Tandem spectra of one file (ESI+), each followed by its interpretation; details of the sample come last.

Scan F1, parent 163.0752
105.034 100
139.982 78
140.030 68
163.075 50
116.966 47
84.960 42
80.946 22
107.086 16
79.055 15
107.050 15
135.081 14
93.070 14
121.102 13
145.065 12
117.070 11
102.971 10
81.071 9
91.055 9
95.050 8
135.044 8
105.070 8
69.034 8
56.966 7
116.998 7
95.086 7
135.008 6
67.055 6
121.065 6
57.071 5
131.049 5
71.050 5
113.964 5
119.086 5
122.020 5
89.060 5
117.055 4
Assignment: C10H11O2+; most likely C10H10O2 as [M+H]+. No structure assigned. RT 114 s.

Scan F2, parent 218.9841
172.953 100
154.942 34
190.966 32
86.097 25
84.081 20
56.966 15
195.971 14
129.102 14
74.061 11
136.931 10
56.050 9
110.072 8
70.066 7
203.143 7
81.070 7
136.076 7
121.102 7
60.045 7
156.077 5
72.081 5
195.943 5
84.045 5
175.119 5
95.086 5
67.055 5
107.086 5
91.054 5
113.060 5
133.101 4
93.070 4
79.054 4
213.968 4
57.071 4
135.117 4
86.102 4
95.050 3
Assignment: Reads as inorganic or metal-containing ion. A better scan would help confirm this. RT 114 s.

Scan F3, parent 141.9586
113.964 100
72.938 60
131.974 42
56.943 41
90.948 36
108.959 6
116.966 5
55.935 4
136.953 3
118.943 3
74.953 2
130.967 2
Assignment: Reads as inorganic or metal-containing ion. RT 115 s.

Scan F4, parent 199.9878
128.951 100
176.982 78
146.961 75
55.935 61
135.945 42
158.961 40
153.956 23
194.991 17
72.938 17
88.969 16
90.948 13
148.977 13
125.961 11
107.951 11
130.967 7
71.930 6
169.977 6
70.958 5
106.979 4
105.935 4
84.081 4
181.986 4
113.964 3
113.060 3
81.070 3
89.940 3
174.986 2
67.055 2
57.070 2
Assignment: Reads as inorganic or metal-containing ion. RT 116 s.

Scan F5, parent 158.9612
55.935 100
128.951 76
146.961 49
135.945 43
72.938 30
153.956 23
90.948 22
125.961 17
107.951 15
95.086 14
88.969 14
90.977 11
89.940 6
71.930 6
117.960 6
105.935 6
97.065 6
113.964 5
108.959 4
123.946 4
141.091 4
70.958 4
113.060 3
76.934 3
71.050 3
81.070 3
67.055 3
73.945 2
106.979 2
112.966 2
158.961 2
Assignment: Reads as inorganic or metal-containing ion. RT 117 s.

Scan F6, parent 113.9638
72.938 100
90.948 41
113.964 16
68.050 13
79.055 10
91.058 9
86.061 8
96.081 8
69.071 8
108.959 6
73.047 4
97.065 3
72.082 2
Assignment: Probably not a sample metabolite as such: iron adduct ion, FeC2H4NO+. RT 118 s.

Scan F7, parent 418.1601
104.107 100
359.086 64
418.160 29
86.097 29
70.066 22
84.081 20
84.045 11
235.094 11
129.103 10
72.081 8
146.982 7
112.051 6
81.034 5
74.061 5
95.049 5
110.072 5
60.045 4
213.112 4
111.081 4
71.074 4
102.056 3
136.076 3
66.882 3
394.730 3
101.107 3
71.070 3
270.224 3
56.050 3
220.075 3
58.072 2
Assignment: By mass alone: 129.103 C6H13N2O+, 104.107 C5H14NO+, 86.097 C5H12N+, 84.081 C5H10N+, 84.045 C4H6NO+, 81.034 C5H5O+, 74.061 C3H8NO+, 72.081 C4H10N+, 70.066 C4H8N+. Possible markers: 104.107 (choline), 86.097 (leucine or isoleucine immonium), 84.081 (lysine or pipecolate immonium). No confident formula. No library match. RT 120 s.

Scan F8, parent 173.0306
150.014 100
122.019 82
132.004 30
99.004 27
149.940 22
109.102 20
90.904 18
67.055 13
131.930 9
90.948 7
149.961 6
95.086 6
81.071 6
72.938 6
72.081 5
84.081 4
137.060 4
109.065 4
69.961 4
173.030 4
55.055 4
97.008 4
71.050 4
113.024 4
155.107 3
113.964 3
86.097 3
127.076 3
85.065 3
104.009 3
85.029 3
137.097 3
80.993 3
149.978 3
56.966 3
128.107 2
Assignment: No confident formula. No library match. RT 124 s.

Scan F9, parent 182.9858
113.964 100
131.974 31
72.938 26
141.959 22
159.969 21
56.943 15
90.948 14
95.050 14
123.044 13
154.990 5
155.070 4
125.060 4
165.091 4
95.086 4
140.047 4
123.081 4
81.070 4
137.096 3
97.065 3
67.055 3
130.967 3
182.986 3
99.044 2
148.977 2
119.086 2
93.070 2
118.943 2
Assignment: Reads as inorganic or metal-containing ion. RT 128 s.

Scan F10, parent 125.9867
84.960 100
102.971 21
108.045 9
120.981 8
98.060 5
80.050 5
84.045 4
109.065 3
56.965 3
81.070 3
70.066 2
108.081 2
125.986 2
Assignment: Probably not a sample metabolite as such: calcium adduct ion, CaC3H4NO2+. RT 129 s.

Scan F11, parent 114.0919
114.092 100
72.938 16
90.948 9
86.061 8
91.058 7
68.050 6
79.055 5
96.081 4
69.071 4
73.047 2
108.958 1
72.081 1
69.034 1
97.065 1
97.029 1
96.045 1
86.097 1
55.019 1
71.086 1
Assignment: C6H12NO+; most likely C6H11NO as [M+H]+. No structure assigned. RT 129 s.

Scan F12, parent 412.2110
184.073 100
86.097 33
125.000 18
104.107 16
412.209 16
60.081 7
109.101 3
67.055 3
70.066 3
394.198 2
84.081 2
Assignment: A weak lead: LPC 9:1;O, C17H34NO8P, [M+H]+. RT 135 s.
Peaks: 60.081: C3H10N+; 86.097: C5H12N+; 104.107: C5H14NO+; 125.000: C2H6O4P+; 184.073: C5H15NO4P+; 412.209: C17H35NO8P+ (precursor)

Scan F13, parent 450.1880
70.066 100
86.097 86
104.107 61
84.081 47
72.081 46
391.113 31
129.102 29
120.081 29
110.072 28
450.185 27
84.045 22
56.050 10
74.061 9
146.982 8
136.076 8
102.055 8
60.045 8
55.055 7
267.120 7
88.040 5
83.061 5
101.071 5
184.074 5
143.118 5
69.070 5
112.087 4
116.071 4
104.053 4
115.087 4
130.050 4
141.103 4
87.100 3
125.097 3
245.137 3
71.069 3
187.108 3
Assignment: A weak lead: LPC 9:1;O2, C17H34NO9P, [M+Na]+. A better scan would help confirm this. RT 136 s.
Peaks: 55.055: C4H7+; 56.050: C3H6N+; 60.045: C2H6NO+; 69.070: C5H9+; 70.066: C4H8N+; 72.081: C4H10N+; 74.061: C3H8NO+; 84.045: C4H6NO+; 84.081: C5H10N+; 86.097: C5H12N+; 88.040: C3H6NO2+; 102.055: C4H8NO2+; 104.107: C5H14NO+; 116.071: C5H10NO2+; 120.081: C8H10N+; 136.076: C8H10NO+; 146.982: C2H5NaO4P+; 267.120: C12H20NaO5+; 391.113: C14H25NaO9P+ (loss of C3H9N); 450.185: C17H34NNaO9P+ (precursor)

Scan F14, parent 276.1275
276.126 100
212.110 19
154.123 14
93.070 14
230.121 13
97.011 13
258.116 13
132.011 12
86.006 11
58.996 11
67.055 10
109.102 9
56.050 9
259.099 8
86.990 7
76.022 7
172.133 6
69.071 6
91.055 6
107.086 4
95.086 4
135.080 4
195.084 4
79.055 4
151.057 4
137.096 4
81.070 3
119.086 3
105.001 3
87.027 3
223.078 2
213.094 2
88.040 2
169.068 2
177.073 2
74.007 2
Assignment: Tentatively 2-(7-carboxyheptyl)-1,3-thiazolidine-4-carboxylic acid, O=C(O)CCCCCCCC1NC(C(=O)O)CS1 (C12H21NO4S, [M+H]+). Class: Carboxylic acids and derivatives. RT 137 s.
Peaks: 56.050: C3H6N+; 58.996: C2H3S+; 67.055: C5H7+; 69.071: C5H9+; 74.007: C2H4NS+; 76.022: C2H6NS+; 79.055: C6H7+; 81.070: C6H9+; 86.006: C3H4NS+; 86.990: C3H3OS+; 87.027: C4H7S+; 88.040: C3H6NO2+; 91.055: C7H7+; 93.070: C7H9+; 95.086: C7H11+; 97.011: C5H5S+; 105.001: C3H5O2S+; 107.086: C8H11+; 109.102: C8H13+; 119.086: C9H11+; 132.011: C4H6NO2S+; 135.080: C9H11O+; 137.096: C9H13O+; 151.057: C9H11S+; 154.123: C9H16NO+; 169.068: C9H13OS+; 172.133: C9H18NO2+; 177.073: C11H13S+ (loss of CH9NO4); 195.084: C11H15OS+ (loss of CH7NO3); 212.110: C11H18NOS+ (loss of CH2O2 + H2O); 213.094: C11H17O2S+ (loss of CH5NO2); 223.078: C12H15O2S+ (loss of 2 H2O + NH3); 230.121: C11H20NO2S+ (loss of CH2O2); 258.116: C12H20NO3S+ (loss of H2O); 259.099: C12H19O4S+ (loss of NH3); 276.126: C12H22NO4S+ (precursor)
Chance of each structure for C12H21NO4S [M+H]+: 2-(7-carboxyheptyl)-1,3-thiazolidine-4-carboxylic acid, O=C(O)CCCCCCCC1NC(C(=O)O)CS1, p=0.68; not listed, p=0.32

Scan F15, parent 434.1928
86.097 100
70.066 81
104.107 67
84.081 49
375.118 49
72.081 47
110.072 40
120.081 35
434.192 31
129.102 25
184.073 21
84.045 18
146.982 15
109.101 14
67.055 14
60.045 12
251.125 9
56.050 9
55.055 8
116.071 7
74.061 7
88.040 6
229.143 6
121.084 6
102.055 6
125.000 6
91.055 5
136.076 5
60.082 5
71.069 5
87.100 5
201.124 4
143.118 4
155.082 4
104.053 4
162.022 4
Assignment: C18H32N3O7S+; most likely C18H31N3O7S as [M+H]+. No structure assigned. Class: Carboxylic acids and derivatives. A better scan would help confirm this. RT 138 s.
Peaks: 55.055: C4H7+; 56.050: C3H6N+; 60.045: C2H6NO+; 60.082: C3H10N+; 67.055: C5H7+; 70.066: C4H8N+; 72.081: C4H10N+; 74.061: C3H8NO+; 84.045: C4H6NO+; 84.081: C5H10N+; 86.097: C5H12N+; 88.040: C3H6NO2+; 91.055: C7H7+; 102.055: C4H8NO2+; 104.107: C5H14NO+; 109.101: C8H13+; 110.072: C5H8N3+; 116.071: C5H10NO2+; 120.081: C8H10N+; 129.102: C6H13N2O+; 136.076: C8H10NO+; 143.118: C7H15N2O+; 184.073: C9H12O4+•; 201.124: C9H17N2O3+; 251.125: C9H19N2O6+; 434.192: C18H32N3O7S+ (precursor)
Chance of each structure for C18H31N3O7S [M+H]+: CCCCCC(CC=O)SCC(NC(=O)CCC(N)C(=O)O)C(=O)NCC(=O)O, p=0.31; not listed, p=0.69

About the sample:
MS platform: Q Exactive Plus
Method: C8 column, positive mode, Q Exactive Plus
Run type: pooled QC
Dataset: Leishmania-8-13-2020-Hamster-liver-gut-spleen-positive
